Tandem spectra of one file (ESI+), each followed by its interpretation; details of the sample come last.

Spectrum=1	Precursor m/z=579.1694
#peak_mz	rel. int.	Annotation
271.0600	9999	C15H11O5+
272.0639	1244
433.1129	6557	C21H21O10+
434.1140	1329
579.1714	4426	C27H31O14+ (precursor)
Annotation: Tentatively Isorhoifolin, CC1OC(OCC2OC(Oc3cc(O)c4c(=O)cc(-c5ccc(O)cc5)oc4c3)C(O)C(O)C2O)C(O)C(O)C1O or a related isomer (C27H30O14, [M+H]+). (p = 0.68). RT 2.7 min.
Candidates for C27H30O14 [M+H]+, with the chance of each: Isorhoifolin, CC1OC(OCC2OC(Oc3cc(O)c4c(=O)cc(-c5ccc(O)cc5)oc4c3)C(O)C(O)C2O)C(O)C(O)C1O 0.68; other 0.32

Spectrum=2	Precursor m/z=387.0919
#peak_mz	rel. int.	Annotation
117.0386	627
119.0385	607
145.0237	1073
149.0542	425
177.0548	9999	C10H9O3+
178.0554	1396
179.0620	506
203.0714	627	C12H11O3+
254.0992	405
313.0077	425
334.0435	486
Annotation: [M+H]+ of C16H18O11; best candidate, uncertain: O-Feruloylgalactaric acid, COc1cc(C=CC(=O)OC(C(=O)O)C(O)C(O)C(O)C(=O)O)ccc1O. This ion alone may not settle the call. (p = 0.69). RT 1.7 min.

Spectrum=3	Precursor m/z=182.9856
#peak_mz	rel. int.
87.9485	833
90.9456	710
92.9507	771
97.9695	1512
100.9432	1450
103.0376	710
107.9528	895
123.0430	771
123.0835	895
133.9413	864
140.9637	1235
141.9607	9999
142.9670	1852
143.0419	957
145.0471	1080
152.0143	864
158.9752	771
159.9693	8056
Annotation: Reads as inorganic or metal-containing ion. This scan alone may not settle the call. (p = 0.75). RT 0.9 min.

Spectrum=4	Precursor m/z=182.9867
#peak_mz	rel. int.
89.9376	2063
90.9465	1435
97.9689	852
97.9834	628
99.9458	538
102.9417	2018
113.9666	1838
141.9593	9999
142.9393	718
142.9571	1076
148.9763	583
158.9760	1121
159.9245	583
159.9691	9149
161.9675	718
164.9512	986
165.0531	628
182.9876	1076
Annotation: Reads as inorganic or metal-containing ion. (p = 0.80). RT 0.4 min.

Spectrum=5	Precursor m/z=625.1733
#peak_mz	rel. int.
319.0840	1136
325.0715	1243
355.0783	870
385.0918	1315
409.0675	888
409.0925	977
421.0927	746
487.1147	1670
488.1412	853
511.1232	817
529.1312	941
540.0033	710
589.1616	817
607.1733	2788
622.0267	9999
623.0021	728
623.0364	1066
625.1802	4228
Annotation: Composition C28H33O16+; not identified further. This scan alone may not settle the call. Some main peaks are unassigned, so the spectrum may be mixed. RT 1.9 min.

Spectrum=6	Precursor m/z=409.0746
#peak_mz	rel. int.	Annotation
163.0484	432
177.0527	3322
185.9883	615
197.0455	432	C9H9O5+
199.0355	980	C10H8NaO3+
201.9513	482
233.0293	2209	C8H9O8+
252.8230	465
261.1095	399
287.0826	598
314.1790	399
323.0851	399
329.1002	399
370.0493	482
391.9961	598
399.0858	648
404.1129	449
409.0741	9999	C16H18NaO11+ (precursor)
Annotation: Tentatively O-Feruloylgalactaric acid, COc1cc(C=CC(=O)OC(C(=O)O)C(O)C(O)C(O)C(=O)O)ccc1O or a related isomer (C16H18O11, [M+Na]+). This scan alone may not settle the call. (p = 0.52). RT 1.6 min.
Candidates for C16H18O11 [M+Na]+, with the chance of each: O-Feruloylgalactaric acid, COc1cc(C=CC(=O)OC(C(=O)O)C(O)C(O)C(O)C(=O)O)ccc1O 0.16; other 0.84

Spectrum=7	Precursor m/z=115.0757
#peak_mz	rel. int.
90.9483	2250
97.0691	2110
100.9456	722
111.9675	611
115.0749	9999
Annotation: Composition C6H11O2+; not identified further. This scan alone may not settle the call. RT 1.5 min.

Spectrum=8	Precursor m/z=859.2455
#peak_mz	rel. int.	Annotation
105.0185	1850	C3H5O4+
127.0400	2284	C6H7O3+
145.0498	3662	C6H9O4+
153.0171	3032	C7H5O4+
177.0541	3896	C10H9O3+
195.0269	2636	C9H7O5+
245.0516	2047	C6H13O10+
263.0540	2243	C13H11O6+
303.0870	9999	C16H15O6+
304.0866	3110
315.1094	1496
413.1303	2441
449.1551	1654
465.1447	1850
511.1189	1339	C26H23O11+
533.1353	1535	C18H29O18+
551.1390	6967	C25H27O14+
575.1335	1535	C27H27O14+
Annotation: Ion formula probably C37H47O23+. (p = 0.61). RT 2.5 min.

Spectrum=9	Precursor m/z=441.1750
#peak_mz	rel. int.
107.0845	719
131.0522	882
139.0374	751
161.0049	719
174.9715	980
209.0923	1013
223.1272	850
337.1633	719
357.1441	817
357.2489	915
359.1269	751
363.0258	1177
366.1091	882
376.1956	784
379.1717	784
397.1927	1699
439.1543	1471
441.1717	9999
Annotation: Ion formula probably C19H30NaO10+. This scan alone may not settle the call. RT 2.6 min.

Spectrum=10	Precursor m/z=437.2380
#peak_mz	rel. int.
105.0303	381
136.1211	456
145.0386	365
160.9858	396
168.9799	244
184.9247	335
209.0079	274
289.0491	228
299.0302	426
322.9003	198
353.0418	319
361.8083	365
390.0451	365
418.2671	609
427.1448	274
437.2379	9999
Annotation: Ion formula probably C18H38NaO10+. This ion alone may not settle the call. RT 2.0 min.

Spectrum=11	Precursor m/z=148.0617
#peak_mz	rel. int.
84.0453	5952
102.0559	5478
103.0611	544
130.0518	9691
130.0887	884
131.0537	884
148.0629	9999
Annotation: Neutral losses: H2O to 130.0518, CH2O2 to 102.0559, CH2O2 + H2O to 84.0453. RT 0.3 min.

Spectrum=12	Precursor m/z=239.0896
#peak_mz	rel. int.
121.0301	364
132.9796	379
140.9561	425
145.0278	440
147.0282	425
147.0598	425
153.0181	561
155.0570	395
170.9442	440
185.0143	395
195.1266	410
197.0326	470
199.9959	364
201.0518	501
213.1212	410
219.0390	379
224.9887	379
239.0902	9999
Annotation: Ion formula probably C10H16NaO5+. This ion alone may not settle the call. RT 2.9 min.

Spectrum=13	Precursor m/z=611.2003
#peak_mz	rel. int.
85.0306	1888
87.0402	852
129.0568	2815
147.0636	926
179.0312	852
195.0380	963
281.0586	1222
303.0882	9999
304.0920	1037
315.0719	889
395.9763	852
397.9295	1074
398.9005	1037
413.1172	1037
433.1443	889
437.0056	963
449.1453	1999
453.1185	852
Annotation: Composition C28H35O15+; not identified further. RT 2.2 min.

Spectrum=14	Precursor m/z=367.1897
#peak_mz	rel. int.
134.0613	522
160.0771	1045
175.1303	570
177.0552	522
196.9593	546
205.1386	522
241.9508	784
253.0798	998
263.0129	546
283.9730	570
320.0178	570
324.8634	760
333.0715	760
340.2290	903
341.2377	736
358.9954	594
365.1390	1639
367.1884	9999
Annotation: Ion formula probably C18H27N2O6+. This scan alone may not settle the call. RT 0.6 min.

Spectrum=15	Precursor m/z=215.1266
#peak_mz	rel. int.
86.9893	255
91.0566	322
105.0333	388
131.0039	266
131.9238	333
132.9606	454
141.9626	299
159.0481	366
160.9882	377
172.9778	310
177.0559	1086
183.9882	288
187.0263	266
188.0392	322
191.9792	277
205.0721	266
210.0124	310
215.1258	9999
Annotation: No confident match or formula. RT 1.8 min.

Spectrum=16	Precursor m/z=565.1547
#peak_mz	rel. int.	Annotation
283.0621	2092
284.0658	771
295.0585	466	C17H11O5+
309.0718	704
313.0700	4304	C17H13O6+
314.0765	600
337.0724	1268	C19H13O6+
349.0723	524
367.0795	992	C20H15O7+
379.0822	920
397.0894	757	C21H17O8+
398.0931	437
415.1028	3313	C21H19O9+
416.1023	410
433.1149	9999	C21H21O10+
434.1172	1728
565.1552	5649	C26H29O14+ (precursor)
Annotation: Tentatively O=c1cc(-c2ccc(O)cc2)oc2c(C3OC(CO)C(O)C(O)C3OC3OC(CO)C(O)C3O)c(O)cc(O)c12 or a related isomer (C26H28O14, [M+H]+). Class: Flavonoids. (p = 0.52). RT 2.3 min.
Candidates for C26H28O14 [M+H]+, with the chance of each: Isovitexin 2''-O-arabinoside, O=c1cc(-c2ccc(O)cc2)oc2cc(O)c(C3OC(CO)C(O)C(O)C3OC3OCC(O)C(O)C3O)c(O)c12 0.10; O=c1cc(-c2ccc(O)cc2)oc2c(C3OC(CO)C(O)C(O)C3OC3OCC(O)C(O)C3O)c(O)cc(O)c12 0.06; O=c1cc(-c2ccc(O)cc2)oc2c(C3OC(CO)C(O)C(O)C3OC3OC(CO)C(O)C3O)c(O)cc(O)c12 0.04; other 0.80

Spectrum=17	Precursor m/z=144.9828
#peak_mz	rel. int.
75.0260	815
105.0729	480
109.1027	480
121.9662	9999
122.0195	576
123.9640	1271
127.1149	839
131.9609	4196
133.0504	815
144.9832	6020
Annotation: Reads as inorganic or metal-containing ion. (p = 0.80). RT 2.6 min.

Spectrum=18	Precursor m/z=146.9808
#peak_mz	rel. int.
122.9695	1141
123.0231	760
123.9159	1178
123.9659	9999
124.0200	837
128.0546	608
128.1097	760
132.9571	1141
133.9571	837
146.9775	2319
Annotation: Reads as inorganic or metal-containing ion. (p = 0.80). RT 2.1 min.

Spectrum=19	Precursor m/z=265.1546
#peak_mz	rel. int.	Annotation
85.0673	452
105.0333	2191	C7H5O+
124.9901	452
132.9615	487
145.0264	956
146.0277	557
149.0628	539
150.0675	643
162.0577	470
177.0553	9999	C10H9O3+
178.1159	435
184.9363	574
203.0800	574	C11H11N2O2+
248.1366	731
251.0745	748
261.1370	1218
262.1359	504
265.1536	6850	C14H21N2O3+ (precursor)
Annotation: Ion C14H21N2O3+, likely [M+H]+ of C14H20N2O3; structure open. (p = 0.80). RT 1.4 min.
Candidates for C14H20N2O3 [M+H]+, with the chance of each: Feruloylputrescine, COc1cc(C=CC(=O)NCCCCN)ccc1O 0.27; COc1ccc(C=CC(=O)NCCCCN)cc1O 0.10; other 0.63

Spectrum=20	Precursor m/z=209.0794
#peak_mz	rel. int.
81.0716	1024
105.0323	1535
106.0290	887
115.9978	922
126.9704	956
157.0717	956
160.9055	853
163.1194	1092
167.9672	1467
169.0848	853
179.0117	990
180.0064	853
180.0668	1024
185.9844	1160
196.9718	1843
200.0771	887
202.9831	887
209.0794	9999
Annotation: Composition C9H14NaO4+; not identified further. This ion alone may not settle the call. RT 2.6 min.

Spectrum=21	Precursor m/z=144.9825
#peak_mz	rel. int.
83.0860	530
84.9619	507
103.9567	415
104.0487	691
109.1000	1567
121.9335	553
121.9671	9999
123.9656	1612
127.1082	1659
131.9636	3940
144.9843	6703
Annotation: Reads as inorganic or metal-containing ion. (p = 0.80). RT 2.1 min.

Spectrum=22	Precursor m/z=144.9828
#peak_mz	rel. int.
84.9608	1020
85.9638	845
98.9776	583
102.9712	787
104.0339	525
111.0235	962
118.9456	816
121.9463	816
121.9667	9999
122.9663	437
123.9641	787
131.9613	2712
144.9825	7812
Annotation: Ion formula probably C5H2N2NaS+. This scan alone may not settle the call. Some main peaks are unassigned, so the spectrum may be mixed. RT 1.2 min.

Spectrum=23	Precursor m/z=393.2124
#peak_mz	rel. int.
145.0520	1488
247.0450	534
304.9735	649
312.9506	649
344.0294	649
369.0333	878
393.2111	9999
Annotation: Ion formula probably C16H34NaO9+. This ion alone may not settle the call. RT 1.8 min.

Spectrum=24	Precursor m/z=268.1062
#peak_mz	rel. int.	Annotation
95.0928	458
117.0920	478
135.0811	418
136.0613	9999	C5H6N5+
137.0671	1633
157.9754	458
161.9811	558
174.9685	438
186.9823	518
229.8597	597
230.9639	418
235.9441	518
248.9416	897
251.2088	597
268.1044	6176	C10H14N5O4+ (precursor)
Annotation: Tentatively Adenosine, Nc1ncnc2c1ncn2C1OC(CO)C(O)C1O or a related isomer (C10H13N5O4, [M+H]+). This scan alone may not settle the call. (p = 0.61). RT 0.5 min.
Candidates for C10H13N5O4 [M+H]+, with the chance of each: Adenosine, Nc1ncnc2c1ncn2C1OC(CO)C(O)C1O 0.30; other 0.70

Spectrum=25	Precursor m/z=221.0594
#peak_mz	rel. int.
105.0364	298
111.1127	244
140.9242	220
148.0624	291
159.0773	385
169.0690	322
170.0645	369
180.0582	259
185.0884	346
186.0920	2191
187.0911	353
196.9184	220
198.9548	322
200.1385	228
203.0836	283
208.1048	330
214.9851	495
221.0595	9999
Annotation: Ion formula probably C10H10ClN4+. This scan alone may not settle the call. RT 1.3 min.

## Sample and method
Source: Citrus sinensis
Instrument: maXis 4G
Preparation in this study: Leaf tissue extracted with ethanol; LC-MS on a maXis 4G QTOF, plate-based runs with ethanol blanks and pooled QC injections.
Strain: Valencia orange
Extract: ethanol
Material: leaf
Title: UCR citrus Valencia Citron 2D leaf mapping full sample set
